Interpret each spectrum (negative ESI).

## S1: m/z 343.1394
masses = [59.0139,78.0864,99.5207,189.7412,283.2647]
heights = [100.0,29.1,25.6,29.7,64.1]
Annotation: Ion formula probably C16H23O8-. Much of the strong signal is not assigned to this ion. The spectrum may be mixed. Retention time: 387 s. Energy setting: 30.

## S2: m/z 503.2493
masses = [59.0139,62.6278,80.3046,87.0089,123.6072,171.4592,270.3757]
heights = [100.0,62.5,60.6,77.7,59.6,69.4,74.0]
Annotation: Ion formula probably C24H39O11-. Another ion of the same compound would help confirm this. Much of the strong signal is not assigned to this ion. The spectrum may be mixed. Retention time: 388 s. Energy setting: 30.

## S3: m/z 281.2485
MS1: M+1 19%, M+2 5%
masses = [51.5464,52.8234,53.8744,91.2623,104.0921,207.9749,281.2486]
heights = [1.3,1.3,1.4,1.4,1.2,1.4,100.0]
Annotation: Ion formula probably C18H33O2-. This scan alone may not settle the call. Retention time: 388 s. Energy setting: 30.

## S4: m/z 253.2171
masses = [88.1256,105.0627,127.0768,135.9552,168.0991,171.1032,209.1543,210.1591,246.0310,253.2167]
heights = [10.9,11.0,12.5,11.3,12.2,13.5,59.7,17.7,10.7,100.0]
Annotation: C16H29O2-; most likely C16H30O2 as [M-H]-. No structure assigned. The spectrum may be mixed. Retention time: 388 s. Energy setting: 30.

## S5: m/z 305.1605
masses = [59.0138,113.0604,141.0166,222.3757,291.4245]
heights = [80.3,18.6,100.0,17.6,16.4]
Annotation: Ion formula probably C14H25O7-. This scan alone may not settle the call. Much of the strong signal is not assigned to this ion. The spectrum may be mixed. Retention time: 388 s. Energy setting: 30.

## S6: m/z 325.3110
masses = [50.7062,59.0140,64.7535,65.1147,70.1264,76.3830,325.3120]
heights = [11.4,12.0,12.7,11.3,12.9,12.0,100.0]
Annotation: Ion formula probably C21H41O2-. This scan alone may not settle the call. The spectrum may be mixed. Retention time: 389 s. Energy setting: 30.

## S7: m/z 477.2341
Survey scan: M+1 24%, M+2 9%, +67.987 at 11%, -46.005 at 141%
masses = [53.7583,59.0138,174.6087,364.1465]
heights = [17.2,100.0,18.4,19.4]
ann = ["","C2H3O2-","",""]
Annotation: Ion formula C22H37O11-; adduct and structure open. This scan alone may not settle the call. Confidence 0.94. Retention time: 389 s. Energy setting: 30.

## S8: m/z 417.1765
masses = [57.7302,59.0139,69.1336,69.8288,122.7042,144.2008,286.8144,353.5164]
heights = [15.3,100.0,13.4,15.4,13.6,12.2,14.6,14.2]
ann = ["","C2H3O2-","","","","","",""]
Annotation: Ion formula C19H29O10-; adduct and structure open. This scan alone may not settle the call. Confidence 0.96. The spectrum may be mixed. Retention time: 389 s. Energy setting: 30.

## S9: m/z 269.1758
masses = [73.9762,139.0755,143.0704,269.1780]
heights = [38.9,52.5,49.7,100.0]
ann = ["","C8H11O2-","C7H11O3-","C15H25O4- precursor"]
Annotation: Ion formula probably C15H25O4-. This scan alone may not settle the call. Confidence 0.88. The spectrum may be mixed. Retention time: 389 s. Energy setting: 30.

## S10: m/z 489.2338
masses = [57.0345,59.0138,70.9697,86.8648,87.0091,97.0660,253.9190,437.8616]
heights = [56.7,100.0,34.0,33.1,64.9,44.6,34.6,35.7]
ann = ["C3H5O-","C2H3O2-","","","C3H3O3-","C6H9O-","",""]
Annotation: Ion formula probably C23H37O11-. This scan alone may not settle the call. Confidence 0.71. The spectrum may be mixed. Retention time: 389 s. Energy setting: 30.

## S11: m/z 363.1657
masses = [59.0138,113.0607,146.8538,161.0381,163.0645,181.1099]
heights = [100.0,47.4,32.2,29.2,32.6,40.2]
ann = ["C2H3O2-","C6H9O2-","","","",""]
Annotation: Ion formula probably C16H27O9-. This scan alone may not settle the call. Confidence 0.83. The spectrum may be mixed. Retention time: 389 s. Energy setting: 30.

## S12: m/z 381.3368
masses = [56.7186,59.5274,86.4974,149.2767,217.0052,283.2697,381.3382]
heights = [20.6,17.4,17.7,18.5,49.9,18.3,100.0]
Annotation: Ion formula probably C24H45O3-. This scan alone may not settle the call. Much of the strong signal is not assigned to this ion. The spectrum may be mixed. Retention time: 389 s. Energy setting: 30.

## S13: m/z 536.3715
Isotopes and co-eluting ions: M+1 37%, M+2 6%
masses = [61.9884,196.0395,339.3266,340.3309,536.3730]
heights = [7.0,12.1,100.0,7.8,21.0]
ann = ["","","C22H43O2-","","C27H55NO7P- precursor"]
Annotation: Tentatively the lipid LPE 22:0 (C27H56NO7P, [M-H]-). Confidence 0.65. Retention time: 390 s. Energy setting: 30.

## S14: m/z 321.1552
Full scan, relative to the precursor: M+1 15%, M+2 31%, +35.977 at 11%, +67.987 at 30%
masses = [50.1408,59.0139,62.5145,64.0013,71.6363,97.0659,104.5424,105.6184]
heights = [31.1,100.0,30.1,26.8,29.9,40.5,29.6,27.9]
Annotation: Ion formula C14H25O8-; adduct and structure open. This scan alone may not settle the call. Much of the strong signal is not assigned to this ion. Retention time: 390 s. Energy setting: 30.

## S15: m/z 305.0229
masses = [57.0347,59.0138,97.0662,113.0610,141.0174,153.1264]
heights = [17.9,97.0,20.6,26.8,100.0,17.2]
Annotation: Probably not a sample metabolite as such: salt cluster ion, C8H12O8Na3-. Confidence 0.97. The spectrum may be mixed. Retention time: 391 s. Energy setting: 30.

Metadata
Organism or sample type: Caenorhabditis elegans
MS platform: Thermo Orbitrap ID-X Tribrid
Sample metadata: material: whole worms (day 1 adults); genotype: osm-8(dr170) mutant; time: day 1 adult; medium: NGM plates with OP50, 51 mM NaCl; method: negative mode lipidomics, C18; chromatography: Reversed phase; Thermo Accucore Vanquish C18+ UHPLC (100 x 2.1mm, 1.5um)
Title: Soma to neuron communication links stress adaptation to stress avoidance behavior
